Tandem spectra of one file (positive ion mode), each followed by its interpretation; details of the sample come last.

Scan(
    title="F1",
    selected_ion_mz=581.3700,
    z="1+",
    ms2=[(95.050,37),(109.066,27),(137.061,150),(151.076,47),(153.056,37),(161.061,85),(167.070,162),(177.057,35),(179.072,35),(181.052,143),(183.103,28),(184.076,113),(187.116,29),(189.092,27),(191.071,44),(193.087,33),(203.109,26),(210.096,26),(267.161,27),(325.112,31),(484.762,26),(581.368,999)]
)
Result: Fragments with one fitting formula: 109.066 C7H9O+. RT 3.4 min.

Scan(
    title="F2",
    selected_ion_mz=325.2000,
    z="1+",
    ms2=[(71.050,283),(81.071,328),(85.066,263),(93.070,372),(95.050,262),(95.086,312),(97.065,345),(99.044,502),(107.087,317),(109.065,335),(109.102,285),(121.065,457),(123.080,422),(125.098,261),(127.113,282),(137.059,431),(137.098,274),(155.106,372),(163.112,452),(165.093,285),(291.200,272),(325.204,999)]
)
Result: Ion C18H29O5+, likely [M+H]+ of C18H28O5; structure open. RT 3.5 min.
Peak assignments: 71.050 C4H7O+ | 81.071 C6H9+ | 85.066 C5H9O+ | 93.070 C7H9+ | 95.050 C6H7O+ | 95.086 C7H11+ | 97.065 C6H9O+ | 99.044 C5H7O2+ | 107.087 C8H11+ | 109.065 C7H9O+ | 109.102 C8H13+ | 121.065 C8H9O+ | 123.080 C8H11O+ | 137.059 C8H9O2+ (loss of C10H20O3) | 155.106 C9H15O2+ (loss of C9H14O3) | 163.112 C11H15O+ (loss of C7H14O4) | 325.204 C18H29O5+ (precursor)

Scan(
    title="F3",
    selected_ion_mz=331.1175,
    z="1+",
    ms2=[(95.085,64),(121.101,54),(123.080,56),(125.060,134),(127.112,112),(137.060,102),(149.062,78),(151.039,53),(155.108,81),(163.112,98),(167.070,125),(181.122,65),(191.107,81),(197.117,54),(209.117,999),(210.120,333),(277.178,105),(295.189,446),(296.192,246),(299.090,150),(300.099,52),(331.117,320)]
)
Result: Best ion formula, uncertain: C18H19O6+. A better scan would help confirm this. RT 3.4 min.

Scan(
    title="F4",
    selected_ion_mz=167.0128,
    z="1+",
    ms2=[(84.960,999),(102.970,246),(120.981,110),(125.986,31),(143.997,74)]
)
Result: Likely inorganic or metal-containing ion. RT 3.4 min.

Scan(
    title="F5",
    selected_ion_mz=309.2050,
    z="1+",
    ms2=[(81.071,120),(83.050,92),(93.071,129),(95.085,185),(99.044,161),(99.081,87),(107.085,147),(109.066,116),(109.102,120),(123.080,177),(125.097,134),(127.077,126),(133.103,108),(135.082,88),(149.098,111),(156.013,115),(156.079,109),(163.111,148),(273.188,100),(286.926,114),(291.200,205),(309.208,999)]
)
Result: Ion formula C18H29O4+; adduct and structure open. RT 3.6 min.
Peak assignments: 81.071 C6H9+ | 83.050 C5H7O+ | 93.071 C7H9+ | 95.085 C7H11+ | 99.044 C5H7O2+ | 99.081 C6H11O+ | 107.085 C8H11+ | 109.066 C7H9O+ | 109.102 C8H13+ | 123.080 C8H11O+ (loss of C10H18O3) | 163.111 C11H15O+ (loss of C7H14O3) | 309.208 C18H29O4+ (precursor)

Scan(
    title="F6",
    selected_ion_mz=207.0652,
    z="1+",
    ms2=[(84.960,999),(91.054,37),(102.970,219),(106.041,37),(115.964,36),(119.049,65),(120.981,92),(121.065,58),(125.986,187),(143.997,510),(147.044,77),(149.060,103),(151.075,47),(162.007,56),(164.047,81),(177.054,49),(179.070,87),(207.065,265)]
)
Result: Best ion formula, uncertain: C11H11O4+. Some main peaks are unassigned, so the spectrum may be mixed. RT 3.8 min.

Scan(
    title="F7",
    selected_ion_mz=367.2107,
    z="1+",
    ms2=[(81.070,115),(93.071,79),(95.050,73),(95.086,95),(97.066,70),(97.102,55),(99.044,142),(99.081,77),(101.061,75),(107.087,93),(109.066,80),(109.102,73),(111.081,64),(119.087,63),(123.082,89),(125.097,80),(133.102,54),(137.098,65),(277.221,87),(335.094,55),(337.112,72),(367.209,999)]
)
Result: Best ion formula, uncertain: C20H31O6+. RT 3.6 min.
Peak assignments: 81.070 C6H9+ | 93.071 C7H9+ | 95.050 C6H7O+ | 95.086 C7H11+ | 97.066 C6H9O+ | 97.102 C7H13+ | 99.044 C5H7O2+ | 99.081 C6H11O+ | 101.061 C5H9O2+ | 107.087 C8H11+ | 109.066 C7H9O+ | 109.102 C8H13+ | 111.081 C7H11O+ | 119.087 C9H11+ | 133.102 C10H13+ | 367.209 C20H31O6+ (precursor)

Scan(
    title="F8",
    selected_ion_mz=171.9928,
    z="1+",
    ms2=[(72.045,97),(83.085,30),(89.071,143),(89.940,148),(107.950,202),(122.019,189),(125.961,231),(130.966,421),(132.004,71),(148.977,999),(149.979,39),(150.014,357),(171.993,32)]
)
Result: Likely inorganic or metal-containing ion. RT 3.7 min.

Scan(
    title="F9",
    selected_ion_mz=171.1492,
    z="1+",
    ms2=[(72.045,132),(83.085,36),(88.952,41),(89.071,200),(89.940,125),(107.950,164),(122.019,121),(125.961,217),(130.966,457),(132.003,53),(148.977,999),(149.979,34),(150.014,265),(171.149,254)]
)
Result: Best ion formula, uncertain: C9H19N2O+. Some main peaks are unassigned, so the spectrum may be mixed. RT 3.4 min.

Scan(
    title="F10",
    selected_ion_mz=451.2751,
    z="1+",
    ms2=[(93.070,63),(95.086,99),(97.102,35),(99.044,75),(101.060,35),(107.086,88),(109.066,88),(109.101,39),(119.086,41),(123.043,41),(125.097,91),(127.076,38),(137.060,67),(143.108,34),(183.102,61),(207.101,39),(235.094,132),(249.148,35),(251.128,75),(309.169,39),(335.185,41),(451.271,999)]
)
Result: Best ion formula, uncertain: C21H40NO9+. What was isolated is the M+1 isotope of that ion. RT 3.8 min.

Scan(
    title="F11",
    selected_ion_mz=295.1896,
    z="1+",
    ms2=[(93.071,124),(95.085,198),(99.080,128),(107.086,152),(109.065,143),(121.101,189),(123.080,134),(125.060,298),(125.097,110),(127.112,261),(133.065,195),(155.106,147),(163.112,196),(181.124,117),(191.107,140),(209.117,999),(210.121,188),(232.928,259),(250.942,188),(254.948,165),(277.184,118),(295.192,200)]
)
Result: Ion C17H27O4+, likely [M+H]+ of C17H26O4; structure open. RT 3.5 min.
Peak assignments: 93.071 C7H9+ | 95.085 C7H11+ | 99.080 C6H11O+ (loss of C11H16O3) | 107.086 C8H11+ (loss of C9H16O4) | 109.065 C7H9O+ (loss of C10H18O3) | 121.101 C9H13+ (loss of C8H14O4) | 123.080 C8H11O+ (loss of C9H16O3) | 125.060 C7H9O2+ (loss of C10H18O2) | 127.112 C8H15O+ (loss of C9H12O3) | 133.065 C9H9O+ (loss of C8H18O3) | 155.106 C9H15O2+ (loss of C8H12O2) | 163.112 C11H15O+ (loss of C6H12O3) | 191.107 C12H15O2+ (loss of C5H12O2) | 209.117 C12H17O3+ (loss of C5H10O) | 295.192 C17H27O4+ (precursor)

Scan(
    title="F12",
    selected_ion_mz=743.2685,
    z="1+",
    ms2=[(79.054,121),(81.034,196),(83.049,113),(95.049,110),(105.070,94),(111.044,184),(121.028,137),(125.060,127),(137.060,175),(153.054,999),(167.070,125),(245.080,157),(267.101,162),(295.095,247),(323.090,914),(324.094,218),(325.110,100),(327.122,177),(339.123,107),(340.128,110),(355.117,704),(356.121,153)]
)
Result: Best ion formula, uncertain: C41H43O13+. Another ion of the same compound would help confirm this. RT 3.4 min.
Peak assignments: 79.054 C6H7+ | 81.034 C5H5O+ | 83.049 C5H7O+ | 95.049 C6H7O+ | 105.070 C8H9+ | 111.044 C6H7O2+ | 121.028 C7H5O2+ | 125.060 C7H9O2+ | 137.060 C8H9O2+ | 153.054 C8H9O3+ | 167.070 C9H11O3+ | 245.080 C14H13O4+ | 267.101 C17H15O3+ | 295.095 C18H15O4+ | 323.090 C19H15O5+ | 325.110 C12H21O10+ | 327.122 C19H19O5+ | 339.123 C20H19O5+ | 355.117 C20H19O6+

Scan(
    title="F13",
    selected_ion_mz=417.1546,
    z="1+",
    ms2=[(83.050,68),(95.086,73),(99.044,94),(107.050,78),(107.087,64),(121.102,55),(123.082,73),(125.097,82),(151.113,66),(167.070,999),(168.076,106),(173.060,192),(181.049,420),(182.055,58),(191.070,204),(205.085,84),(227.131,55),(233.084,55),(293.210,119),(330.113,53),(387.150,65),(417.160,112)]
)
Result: Ion C22H25O8+, likely [M+H]+ of C22H24O8; structure open. RT 3.7 min.
Peak assignments: 83.050 C5H7O+ | 95.086 C7H11+ | 99.044 C5H7O2+ | 107.050 C7H7O+ | 107.087 C8H11+ | 123.082 C8H11O+ | 167.070 C9H11O3+ | 173.060 C11H9O2+ | 181.049 C9H9O4+ | 191.070 C11H11O3+ | 205.085 C12H13O3+
Ranked candidates: COc1cc(C2OCC3C(c4cc(OC)c5c(c4)OCO5)OCC23)cc(OC)c1O as [M+H]+, p=7% | COc1cc(C2OCC3C(c4cc(OC)c(O)c(OC)c4)OCC23)cc(C=O)c1O as [M+H]+, p=4% | Ciwujiatone, COc1cc(C(=O)C2COC(c3cc(OC)c(O)c(OC)c3)C2CO)cc(OC)c1O as [M+H-H2O]+, p=4% | 1-Acetoxypinoresinol, COc1cc(C2OCC3(OC(C)=O)C(c4ccc(O)c(OC)c4)OCC23)ccc1O as [M+H]+, p=4% | other, p=81%

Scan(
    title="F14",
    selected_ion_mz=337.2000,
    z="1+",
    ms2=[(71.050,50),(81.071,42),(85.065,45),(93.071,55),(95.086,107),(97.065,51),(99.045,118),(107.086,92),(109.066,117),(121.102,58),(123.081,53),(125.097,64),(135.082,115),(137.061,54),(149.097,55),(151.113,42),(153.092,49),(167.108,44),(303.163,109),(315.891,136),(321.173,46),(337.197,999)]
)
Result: Fragments with one fitting formula: 167.108 C10H15O2+, 149.097 C10H13O+, 137.061 C8H9O2+, 125.097 C8H13O+, 123.081 C8H11O+, 121.102 C9H13+, 109.066 C7H9O+, 107.086 C8H11+, 99.045 C5H7O2+, 97.065 C6H9O+, 95.086 C7H11+, 93.071 C7H9+, 81.071 C6H9+. RT 3.6 min.

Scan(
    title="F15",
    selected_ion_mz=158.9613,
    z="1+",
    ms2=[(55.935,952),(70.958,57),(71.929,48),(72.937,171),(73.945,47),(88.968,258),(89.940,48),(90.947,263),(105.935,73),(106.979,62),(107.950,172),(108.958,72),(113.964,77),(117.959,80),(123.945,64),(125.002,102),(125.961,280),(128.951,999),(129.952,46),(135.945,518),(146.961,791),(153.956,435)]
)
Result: Likely inorganic or metal-containing ion. RT 3.7 min.

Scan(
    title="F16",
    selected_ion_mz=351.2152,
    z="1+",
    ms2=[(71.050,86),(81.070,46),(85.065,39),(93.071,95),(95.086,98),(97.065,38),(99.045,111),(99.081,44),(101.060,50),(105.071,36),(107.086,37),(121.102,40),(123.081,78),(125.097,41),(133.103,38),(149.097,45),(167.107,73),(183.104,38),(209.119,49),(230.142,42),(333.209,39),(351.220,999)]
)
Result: Fragments with one fitting formula: 149.097 C10H13O+, 125.097 C8H13O+, 107.086 C8H11+, 105.071 C8H9+, 95.086 C7H11+, 93.071 C7H9+, 85.065 C5H9O+, 81.070 C6H9+, 71.050 C4H7O+. RT 3.8 min.

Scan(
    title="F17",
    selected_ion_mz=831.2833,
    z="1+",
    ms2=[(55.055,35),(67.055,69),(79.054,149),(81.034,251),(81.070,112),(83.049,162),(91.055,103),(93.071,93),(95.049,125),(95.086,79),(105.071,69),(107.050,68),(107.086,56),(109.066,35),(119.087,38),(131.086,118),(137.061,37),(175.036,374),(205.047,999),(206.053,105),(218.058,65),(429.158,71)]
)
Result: Fragments with one fitting formula: 131.086 C10H11+, 107.086 C8H11+, 107.050 C7H7O+, 105.071 C8H9+, 95.086 C7H11+, 93.071 C7H9+, 91.055 C7H7+, 81.070 C6H9+, 79.054 C6H7+, 67.055 C5H7+. RT 3.6 min.

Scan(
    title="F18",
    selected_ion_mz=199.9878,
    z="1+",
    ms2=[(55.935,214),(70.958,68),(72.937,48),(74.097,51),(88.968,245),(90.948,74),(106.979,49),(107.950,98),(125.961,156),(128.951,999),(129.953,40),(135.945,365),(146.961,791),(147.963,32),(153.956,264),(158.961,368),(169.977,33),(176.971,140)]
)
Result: Likely inorganic or metal-containing ion. RT 3.7 min.

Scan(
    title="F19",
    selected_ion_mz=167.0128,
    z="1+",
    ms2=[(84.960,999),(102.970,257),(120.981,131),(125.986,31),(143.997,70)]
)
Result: Likely inorganic or metal-containing ion. RT 3.8 min.

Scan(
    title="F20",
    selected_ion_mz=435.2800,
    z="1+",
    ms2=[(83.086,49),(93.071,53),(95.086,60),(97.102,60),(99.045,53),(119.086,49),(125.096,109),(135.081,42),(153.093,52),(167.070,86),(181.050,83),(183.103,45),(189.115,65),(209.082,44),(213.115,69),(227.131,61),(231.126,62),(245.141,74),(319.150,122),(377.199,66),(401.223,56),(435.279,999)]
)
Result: Fragments with one fitting formula: 135.081 C9H11O+, 119.086 C9H11+, 99.045 C5H7O2+, 97.102 C7H13+, 95.086 C7H11+, 93.071 C7H9+, 83.086 C6H11+. RT 3.6 min.

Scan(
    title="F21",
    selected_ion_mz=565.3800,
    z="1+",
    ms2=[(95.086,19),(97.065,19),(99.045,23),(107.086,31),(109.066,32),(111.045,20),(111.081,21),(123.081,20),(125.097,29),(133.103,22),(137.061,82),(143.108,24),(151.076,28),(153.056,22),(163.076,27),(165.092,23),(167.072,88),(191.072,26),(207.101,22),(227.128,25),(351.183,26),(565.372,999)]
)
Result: Fragments with one fitting formula: 165.092 C10H13O2+, 143.108 C8H15O2+, 125.097 C8H13O+, 123.081 C8H11O+, 111.081 C7H11O+, 111.045 C6H7O2+, 109.066 C7H9O+, 107.086 C8H11+, 99.045 C5H7O2+, 97.065 C6H9O+, 95.086 C7H11+. RT 3.8 min.

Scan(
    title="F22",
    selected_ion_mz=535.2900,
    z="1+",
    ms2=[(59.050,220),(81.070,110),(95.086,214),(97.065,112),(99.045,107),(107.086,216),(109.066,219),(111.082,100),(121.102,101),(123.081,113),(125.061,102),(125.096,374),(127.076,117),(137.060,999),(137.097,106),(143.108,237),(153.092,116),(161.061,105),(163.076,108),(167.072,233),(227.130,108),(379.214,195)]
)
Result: Best ion formula, uncertain: C27H44NaO9+. A better scan would help confirm this. RT 3.7 min.
Peak assignments: 59.050 C3H7O+ | 81.070 C6H9+ | 95.086 C7H11+ | 97.065 C6H9O+ | 99.045 C5H7O2+ | 107.086 C8H11+ | 109.066 C7H9O+ | 111.082 C7H11O+ | 121.102 C9H13+ | 123.081 C8H11O+ | 125.061 C7H9O2+ | 125.096 C8H13O+ | 127.076 C7H11O2+ | 137.060 C8H9O2+ | 137.097 C9H13O+ | 153.092 C9H13O2+ | 161.061 C10H9O2+ | 163.076 C10H11O2+ | 379.214 C21H31O6+ (loss of C6H13NaO3)

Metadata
Organism: Homo sapiens
Mass spectrometer: Q Exactive
Preparation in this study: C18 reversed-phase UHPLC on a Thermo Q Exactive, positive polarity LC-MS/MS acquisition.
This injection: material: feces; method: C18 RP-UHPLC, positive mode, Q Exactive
Dataset: ONR HumanStudy
